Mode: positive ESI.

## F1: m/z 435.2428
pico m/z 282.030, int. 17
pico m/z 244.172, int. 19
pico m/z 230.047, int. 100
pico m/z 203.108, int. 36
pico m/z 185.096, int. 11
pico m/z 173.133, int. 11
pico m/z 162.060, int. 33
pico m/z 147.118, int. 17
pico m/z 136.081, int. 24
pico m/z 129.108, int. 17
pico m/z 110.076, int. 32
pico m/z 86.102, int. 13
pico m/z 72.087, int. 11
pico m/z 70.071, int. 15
Fragments with one fitting formula: 147.118 C11H15+. No formula scored well. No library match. Retention 2.8 min.

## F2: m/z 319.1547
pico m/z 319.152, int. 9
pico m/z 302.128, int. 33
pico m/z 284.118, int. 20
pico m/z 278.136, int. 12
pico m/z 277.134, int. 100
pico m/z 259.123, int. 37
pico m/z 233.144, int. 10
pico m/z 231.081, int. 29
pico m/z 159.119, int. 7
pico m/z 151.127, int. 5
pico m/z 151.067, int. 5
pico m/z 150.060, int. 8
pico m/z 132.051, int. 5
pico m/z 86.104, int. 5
Precursor loses NH3 to 302.128, H2O + NH3 to 284.118. Best ion formula, uncertain: C14H19N6O3+. A better scan would help confirm this. Retention 2.9 min.

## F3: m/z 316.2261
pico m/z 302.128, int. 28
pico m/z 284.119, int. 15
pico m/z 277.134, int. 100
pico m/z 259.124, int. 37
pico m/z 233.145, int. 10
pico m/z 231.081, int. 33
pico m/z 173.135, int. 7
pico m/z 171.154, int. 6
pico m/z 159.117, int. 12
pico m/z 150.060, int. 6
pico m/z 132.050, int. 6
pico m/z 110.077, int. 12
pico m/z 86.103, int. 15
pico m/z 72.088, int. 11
Best ion formula, uncertain: C15H30N3O4+. A better scan would help confirm this. Much of the strong signal is not assigned to this ion. Retention 2.9 min.

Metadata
Sample origin: Mus musculus
Mass spectrometer: impact
Sample: extract: 50% methanol; infection phase: post; latitude and longitude as deposited: 32.84 N, 117.26 W; material: feces; treatment: uninfected control; time: day 64 post-infection; method: LC-MS C18 positive ESI, maXis Impact; health: healthy
